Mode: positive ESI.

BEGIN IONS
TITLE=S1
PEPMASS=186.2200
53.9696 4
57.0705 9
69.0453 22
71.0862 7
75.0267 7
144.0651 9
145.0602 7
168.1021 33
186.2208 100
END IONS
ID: Best ion formula, uncertain: C12H28N+. A better scan would help confirm this. Retention 12.7 min.

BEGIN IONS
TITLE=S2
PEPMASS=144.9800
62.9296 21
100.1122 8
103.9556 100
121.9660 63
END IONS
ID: Likely inorganic or metal-containing ion. A better scan would help confirm this. Confidence 0.55. Retention 12.7 min.

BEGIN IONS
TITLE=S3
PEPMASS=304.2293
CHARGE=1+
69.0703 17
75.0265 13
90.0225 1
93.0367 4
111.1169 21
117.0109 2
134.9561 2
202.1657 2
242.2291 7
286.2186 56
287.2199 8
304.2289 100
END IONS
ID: Precursor loses H2O to 286.2186. Small ions: 111.1169 C8H15+, 69.0703 C5H9+. Candidate ion formulas, none certain: C16H34NO2S+ 0.46. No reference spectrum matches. Retention 12.8 min.

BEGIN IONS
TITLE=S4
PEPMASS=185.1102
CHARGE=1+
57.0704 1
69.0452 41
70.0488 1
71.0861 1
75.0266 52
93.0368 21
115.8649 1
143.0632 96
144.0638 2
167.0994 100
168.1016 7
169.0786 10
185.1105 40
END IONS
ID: Precursor loses H2O to 167.0994, C3H6 to 143.0632. Small ions: 69.0452 C3H5N2+. Formula: undetermined. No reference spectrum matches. Retention 12.8 min.

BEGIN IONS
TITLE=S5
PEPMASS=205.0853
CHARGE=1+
57.0704 12 C4H9+
59.0448 6
87.0447 18 C4H7O2+
130.0921 7
149.0227 100 C8H5O3+
152.0197 7
END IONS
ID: Tentatively Monobutyl phthalate, CCCCOC(=O)c1ccccc1C(=O)O (C12H14O4, [M+H-H2O]+). Confidence 0.65. Retention 12.8 min.
Possible structures for C12H14O4 [M+H-H2O]+ (probability): Monobutyl phthalate, CCCCOC(=O)c1ccccc1C(=O)O: 65%; none of these: 35%

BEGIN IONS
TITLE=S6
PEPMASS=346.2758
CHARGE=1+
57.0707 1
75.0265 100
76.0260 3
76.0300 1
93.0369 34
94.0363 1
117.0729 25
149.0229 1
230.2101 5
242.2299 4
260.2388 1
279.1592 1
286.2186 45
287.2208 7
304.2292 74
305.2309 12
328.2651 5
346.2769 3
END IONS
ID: Precursor loses C3H6 to 304.2292. Candidate ion formulas, none certain: C19H40NO2S+ 0.24. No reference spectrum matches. Retention 12.8 min.

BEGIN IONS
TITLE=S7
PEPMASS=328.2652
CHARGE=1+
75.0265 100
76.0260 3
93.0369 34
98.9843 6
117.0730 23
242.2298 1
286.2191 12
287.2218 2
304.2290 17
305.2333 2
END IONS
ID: Precursor loses C3H6 to 286.2191. Candidate ion formulas, none certain: C19H38NOS+ 0.29. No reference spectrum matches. Retention 12.9 min.

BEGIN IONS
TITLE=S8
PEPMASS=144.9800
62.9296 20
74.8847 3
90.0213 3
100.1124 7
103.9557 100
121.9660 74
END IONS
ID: Likely inorganic or metal-containing ion. Confidence 0.80. Retention 12.9 min.

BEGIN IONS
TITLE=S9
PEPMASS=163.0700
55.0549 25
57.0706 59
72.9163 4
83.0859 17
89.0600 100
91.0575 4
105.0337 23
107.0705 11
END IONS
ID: Small ions: 107.0705 C4H11O3+, 89.0600 C4H9O2+. Often a marker: 89.0600 (polyethylene glycol unit); isomers are possible. Candidate ion formulas, none certain: C5H11N2O4+ 0.36. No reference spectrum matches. Retention 12.9 min.

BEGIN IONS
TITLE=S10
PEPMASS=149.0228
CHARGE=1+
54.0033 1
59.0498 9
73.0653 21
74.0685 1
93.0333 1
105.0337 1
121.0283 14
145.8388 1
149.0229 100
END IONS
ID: Ion formula C8H5O3+; adduct and structure open. Retention 12.9 min.

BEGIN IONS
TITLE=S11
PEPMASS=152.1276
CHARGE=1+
59.0497 4 C3H7O+
62.9859 3
72.9199 4
73.0653 100 C4H9O+ (piece *CCOCC)
74.0687 4
89.0602 41 C4H9O2+
102.0002 3
117.0911 19 C6H13O2+
135.1009 32 C6H15O3+
END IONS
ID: [M+NH4]+ of C6H14O3, probably 2-(2-Ethoxyethoxy)ethanol, CCOCCOCCO. Class: Organooxygen compounds. Confidence 0.81. Retention 12.9 min.
Possible structures for C6H14O3 [M+NH4]+ (probability): 2-(2-Ethoxyethoxy)ethanol, CCOCCOCCO: 81%; none of these: 19%

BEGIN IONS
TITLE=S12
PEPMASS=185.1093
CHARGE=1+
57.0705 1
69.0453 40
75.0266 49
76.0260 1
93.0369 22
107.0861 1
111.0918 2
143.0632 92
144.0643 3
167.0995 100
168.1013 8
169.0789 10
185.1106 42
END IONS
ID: Precursor loses H2O to 167.0995, C3H6 to 143.0632. Small ions: 69.0453 C3H5N2+. Formula: undetermined. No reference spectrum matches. Retention 13.0 min.

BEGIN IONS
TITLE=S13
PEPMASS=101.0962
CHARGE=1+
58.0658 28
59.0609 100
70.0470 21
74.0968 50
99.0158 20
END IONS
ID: Small ions: 59.0609 C2H7N2+, 58.0658 C3H8N+. Formula: undetermined. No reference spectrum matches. Retention 13.0 min.

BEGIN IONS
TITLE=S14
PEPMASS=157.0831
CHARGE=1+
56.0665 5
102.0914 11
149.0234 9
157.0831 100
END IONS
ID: Best ion formula, uncertain: C6H14NaO3+. This ion alone may not settle the call. Retention 13.1 min.

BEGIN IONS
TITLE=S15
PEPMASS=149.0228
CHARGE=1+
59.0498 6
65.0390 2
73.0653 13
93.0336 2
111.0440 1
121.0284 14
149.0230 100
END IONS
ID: Ion formula C8H5O3+; adduct and structure open. Retention 13.1 min.

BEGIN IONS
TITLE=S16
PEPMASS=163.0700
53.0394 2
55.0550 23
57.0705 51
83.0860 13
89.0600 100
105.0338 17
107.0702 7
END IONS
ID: Small ions: 107.0702 C4H11O3+, 89.0600 C4H9O2+. Often a marker: 89.0600 (polyethylene glycol unit); isomers are possible. Candidate ion formulas, none certain: C5H11N2O4+ 0.37. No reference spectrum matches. Retention 13.1 min.

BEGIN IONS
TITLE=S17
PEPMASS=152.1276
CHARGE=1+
59.0498 5 C3H7O+
72.9180 2
73.0653 100 C4H9O+ (piece *CCOCC)
74.0686 2
89.0600 55 C4H9O2+
90.0634 2
117.0907 18 C6H13O2+
135.1012 43 C6H15O3+
136.1052 2
END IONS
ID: [M+NH4]+ of C6H14O3, probably 2-(2-Ethoxyethoxy)ethanol, CCOCCOCCO. Class: Organooxygen compounds. Confidence 0.81. Retention 13.1 min.
Possible structures for C6H14O3 [M+NH4]+ (probability): 2-(2-Ethoxyethoxy)ethanol, CCOCCOCCO: 81%; none of these: 19%

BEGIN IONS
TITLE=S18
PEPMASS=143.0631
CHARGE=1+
69.0452 50 C3H5N2+
75.0267 12 C3H7S+
93.0366 6
143.0632 100 precursor
END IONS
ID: C6H11N2S+; most likely C6H10N2S as [M+H]+. No structure assigned. A better scan would help confirm this. Confidence 0.70. Retention 13.1 min.
Possible structures for C6H10N2S [M+H]+ (probability): 3-imidazol-1-ylpropane-1-thiol, SCCCn1ccnc1: 35%; none of these: 65%

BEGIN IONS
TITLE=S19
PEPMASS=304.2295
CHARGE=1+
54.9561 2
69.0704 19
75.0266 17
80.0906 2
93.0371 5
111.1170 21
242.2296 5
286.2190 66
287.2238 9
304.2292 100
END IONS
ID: Precursor loses H2O to 286.2190. Candidate ion formulas, none certain: C16H34NO2S+ 0.52. If right, neutral C16H33NO2S, [M+H]+. Under C16H34NO2S+: assigned ions: 286.2190 C16H32NOS+, 111.1170 C8H15+, 93.0371 C3H9OS+, 75.0266 C3H7S+, 69.0704 C5H9+. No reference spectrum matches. Retention 13.1 min.

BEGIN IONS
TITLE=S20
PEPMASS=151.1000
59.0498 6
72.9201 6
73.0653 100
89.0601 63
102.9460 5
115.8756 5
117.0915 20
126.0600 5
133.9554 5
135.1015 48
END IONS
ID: Formula: undetermined. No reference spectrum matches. Retention 13.2 min.

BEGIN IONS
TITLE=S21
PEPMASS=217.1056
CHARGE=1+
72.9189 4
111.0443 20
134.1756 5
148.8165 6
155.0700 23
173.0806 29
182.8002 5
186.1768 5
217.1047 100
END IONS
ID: Ion formula C9H14N4NaO+; adduct and structure open. A better scan would help confirm this. Retention 13.2 min.

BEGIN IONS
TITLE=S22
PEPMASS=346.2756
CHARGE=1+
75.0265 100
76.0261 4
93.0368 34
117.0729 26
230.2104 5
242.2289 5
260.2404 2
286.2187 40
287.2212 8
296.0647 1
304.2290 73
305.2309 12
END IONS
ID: Precursor loses C3H6 to 304.2290. Candidate ion formulas, none certain: C19H40NO2S+ 0.12. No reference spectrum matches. Retention 13.2 min.

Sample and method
Organisms in the study include: Bacteria, Fungi
Acquired on: Q Exactive Plus
Study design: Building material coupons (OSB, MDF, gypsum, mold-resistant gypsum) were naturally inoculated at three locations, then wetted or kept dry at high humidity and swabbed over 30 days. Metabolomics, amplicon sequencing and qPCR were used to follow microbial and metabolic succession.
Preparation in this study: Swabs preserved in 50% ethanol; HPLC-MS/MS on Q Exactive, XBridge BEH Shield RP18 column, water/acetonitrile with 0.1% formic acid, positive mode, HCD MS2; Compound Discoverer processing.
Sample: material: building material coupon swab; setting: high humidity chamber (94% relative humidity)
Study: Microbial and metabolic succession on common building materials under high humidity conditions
